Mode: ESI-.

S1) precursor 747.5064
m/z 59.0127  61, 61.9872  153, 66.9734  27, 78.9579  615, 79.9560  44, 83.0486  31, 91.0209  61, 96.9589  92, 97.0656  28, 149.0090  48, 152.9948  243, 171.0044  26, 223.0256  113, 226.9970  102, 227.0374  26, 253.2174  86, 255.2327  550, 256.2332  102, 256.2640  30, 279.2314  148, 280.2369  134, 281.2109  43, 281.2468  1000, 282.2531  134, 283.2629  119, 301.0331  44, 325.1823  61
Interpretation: Tentative composition C40H74O10P-. What was isolated is the M+2 isotope of that ion.

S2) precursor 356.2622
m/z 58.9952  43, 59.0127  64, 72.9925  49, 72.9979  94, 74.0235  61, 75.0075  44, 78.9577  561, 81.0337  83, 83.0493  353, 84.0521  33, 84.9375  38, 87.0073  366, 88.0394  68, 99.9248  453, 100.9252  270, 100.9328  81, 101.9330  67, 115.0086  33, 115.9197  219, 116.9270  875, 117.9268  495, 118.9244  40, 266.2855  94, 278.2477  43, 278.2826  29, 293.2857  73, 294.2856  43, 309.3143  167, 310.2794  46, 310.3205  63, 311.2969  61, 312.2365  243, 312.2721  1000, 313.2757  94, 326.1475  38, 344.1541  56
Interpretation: C20H38NO2S-; most likely C20H39NO2S as [M-H]-. No structure assigned. Some main peaks are unassigned, so the spectrum may be mixed.

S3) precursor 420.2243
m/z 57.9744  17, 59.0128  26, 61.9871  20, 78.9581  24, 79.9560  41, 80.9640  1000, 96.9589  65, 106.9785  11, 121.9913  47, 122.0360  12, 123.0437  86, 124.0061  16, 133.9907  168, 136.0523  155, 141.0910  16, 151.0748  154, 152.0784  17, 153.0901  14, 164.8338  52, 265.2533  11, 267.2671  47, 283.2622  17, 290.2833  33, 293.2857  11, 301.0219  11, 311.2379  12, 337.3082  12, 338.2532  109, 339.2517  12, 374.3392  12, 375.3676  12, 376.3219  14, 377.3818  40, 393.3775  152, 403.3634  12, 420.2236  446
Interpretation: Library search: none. Ranked ion formulas (unconfirmed): C20H38NO4S2- (score 0.09, explains 62%).

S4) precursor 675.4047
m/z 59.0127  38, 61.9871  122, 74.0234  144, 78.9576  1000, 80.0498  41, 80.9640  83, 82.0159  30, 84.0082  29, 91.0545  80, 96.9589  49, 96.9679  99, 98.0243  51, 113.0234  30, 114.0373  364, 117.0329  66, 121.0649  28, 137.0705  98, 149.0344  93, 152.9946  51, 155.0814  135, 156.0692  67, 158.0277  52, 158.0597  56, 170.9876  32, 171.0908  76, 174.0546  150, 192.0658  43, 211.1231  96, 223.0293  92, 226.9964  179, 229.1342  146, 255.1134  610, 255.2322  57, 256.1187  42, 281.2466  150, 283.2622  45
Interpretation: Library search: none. No confident formula. Fragments with one fitting formula: 171.0908 C11H11N2-, 155.0814 C7H11N2O2-, 98.0243 C4H4NO2-, 91.0545 C7H7-.

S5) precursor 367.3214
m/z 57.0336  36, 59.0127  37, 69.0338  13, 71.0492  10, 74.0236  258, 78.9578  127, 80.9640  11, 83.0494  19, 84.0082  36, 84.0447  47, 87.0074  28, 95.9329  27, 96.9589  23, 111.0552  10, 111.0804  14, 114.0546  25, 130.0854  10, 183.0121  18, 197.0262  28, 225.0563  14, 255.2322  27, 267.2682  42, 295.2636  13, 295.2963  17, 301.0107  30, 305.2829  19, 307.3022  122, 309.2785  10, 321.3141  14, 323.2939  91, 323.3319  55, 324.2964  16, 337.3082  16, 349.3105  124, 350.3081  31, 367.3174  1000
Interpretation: Tentative composition C23H43O3-. Another ion of the same compound would help confirm this.

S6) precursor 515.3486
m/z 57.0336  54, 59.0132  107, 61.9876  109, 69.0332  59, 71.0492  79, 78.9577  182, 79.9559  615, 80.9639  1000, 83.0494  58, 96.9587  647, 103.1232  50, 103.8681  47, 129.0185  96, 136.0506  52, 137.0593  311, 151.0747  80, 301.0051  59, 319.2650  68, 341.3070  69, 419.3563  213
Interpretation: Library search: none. No confident formula. Fragments with one fitting formula: 129.0185 C5H5O4-, 83.0494 C5H7O-, 59.0132 C2H3O2-, 57.0336 C3H5O-.

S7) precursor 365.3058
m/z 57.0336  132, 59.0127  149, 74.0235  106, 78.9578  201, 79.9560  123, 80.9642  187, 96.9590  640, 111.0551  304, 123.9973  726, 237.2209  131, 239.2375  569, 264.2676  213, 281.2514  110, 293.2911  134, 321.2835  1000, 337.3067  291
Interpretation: Tentative composition C23H41O3-.

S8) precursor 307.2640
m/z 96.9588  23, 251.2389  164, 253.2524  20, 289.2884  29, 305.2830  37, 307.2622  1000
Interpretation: C20H35O2-; most likely C20H36O2 as [M-H]-. No structure assigned.

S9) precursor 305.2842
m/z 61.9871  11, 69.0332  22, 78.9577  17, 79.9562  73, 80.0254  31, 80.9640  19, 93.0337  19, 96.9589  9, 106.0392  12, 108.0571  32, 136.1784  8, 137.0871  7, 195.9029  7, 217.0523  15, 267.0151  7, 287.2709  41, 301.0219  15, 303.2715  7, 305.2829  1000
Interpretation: Tentative composition C21H37O-.

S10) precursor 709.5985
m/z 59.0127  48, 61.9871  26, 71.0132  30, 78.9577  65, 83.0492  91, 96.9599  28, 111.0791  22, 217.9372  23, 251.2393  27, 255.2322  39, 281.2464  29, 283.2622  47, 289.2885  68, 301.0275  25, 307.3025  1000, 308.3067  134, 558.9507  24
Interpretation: Tentative composition C43H81O7-.

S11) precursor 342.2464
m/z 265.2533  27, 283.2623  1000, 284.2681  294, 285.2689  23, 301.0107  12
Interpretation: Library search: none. Ranked ion formulas (unconfirmed): C19H36NO2S- (score 0.42, explains 51%).

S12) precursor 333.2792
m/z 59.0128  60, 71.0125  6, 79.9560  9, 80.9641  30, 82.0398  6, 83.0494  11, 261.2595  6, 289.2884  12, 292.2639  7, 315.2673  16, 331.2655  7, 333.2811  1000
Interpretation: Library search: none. No confident formula. Precursor loses H2O to 315.2673, CO2 to 289.2884. Fragments with one fitting formula: 83.0494 C5H7O-, 82.0398 C3H4N3-, 59.0128 C2H3O2-.

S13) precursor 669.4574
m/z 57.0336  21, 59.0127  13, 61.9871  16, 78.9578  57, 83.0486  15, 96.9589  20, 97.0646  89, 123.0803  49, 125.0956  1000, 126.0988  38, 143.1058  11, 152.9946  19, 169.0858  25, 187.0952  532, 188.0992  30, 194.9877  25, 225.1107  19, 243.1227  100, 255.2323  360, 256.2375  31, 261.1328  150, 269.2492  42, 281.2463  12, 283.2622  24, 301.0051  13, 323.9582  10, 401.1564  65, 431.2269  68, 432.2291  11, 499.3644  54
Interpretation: Tentative composition C37H65O10-.
Peak assignments: 431.2269 = C21H35O9-; 261.1328 = C12H21O6-; 243.1227 = C12H19O5-; 187.0952 = C9H15O4-; 125.0956 = C8H13O-; 123.0803 = C8H11O-; 97.0646 = C6H9O-

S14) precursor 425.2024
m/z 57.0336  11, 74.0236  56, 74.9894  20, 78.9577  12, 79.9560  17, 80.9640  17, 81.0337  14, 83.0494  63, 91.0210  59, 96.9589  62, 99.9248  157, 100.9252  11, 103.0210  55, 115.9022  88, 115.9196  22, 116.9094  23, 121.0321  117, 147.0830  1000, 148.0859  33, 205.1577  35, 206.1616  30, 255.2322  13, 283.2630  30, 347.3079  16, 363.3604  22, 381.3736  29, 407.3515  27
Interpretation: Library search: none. No confident formula. Fragments with one fitting formula: 83.0494 C5H7O-, 74.0236 C2H4NO2-.

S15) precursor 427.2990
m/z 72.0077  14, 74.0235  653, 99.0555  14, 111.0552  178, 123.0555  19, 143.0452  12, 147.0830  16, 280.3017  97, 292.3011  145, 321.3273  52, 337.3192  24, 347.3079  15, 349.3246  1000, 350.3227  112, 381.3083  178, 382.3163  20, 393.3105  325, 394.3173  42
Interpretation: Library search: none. No confident formula. Fragments with one fitting formula: 111.0552 C5H7N2O-, 74.0235 C2H4NO2-.

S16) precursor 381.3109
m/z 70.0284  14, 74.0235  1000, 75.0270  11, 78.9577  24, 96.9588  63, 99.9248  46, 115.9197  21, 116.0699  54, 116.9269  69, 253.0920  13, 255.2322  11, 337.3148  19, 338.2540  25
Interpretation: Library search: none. Ranked ion formulas (unconfirmed): C22H41N2O3- (score 0.46, explains 42%). Fragments with one fitting formula: 74.0235 C2H4NO2-.

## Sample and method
Species named by the depositors: Rattus norvegicus
Instrument: Thermo Q Exactive HF-X Orbitrap
Sample: method: negative ion mode, reversed phase HSS T3; chromatography: Reversed phase; ACQUITY UPLC HSS T3 (100 x 2.1mm,1.8um); material: Rat H9C2 cell line
Project: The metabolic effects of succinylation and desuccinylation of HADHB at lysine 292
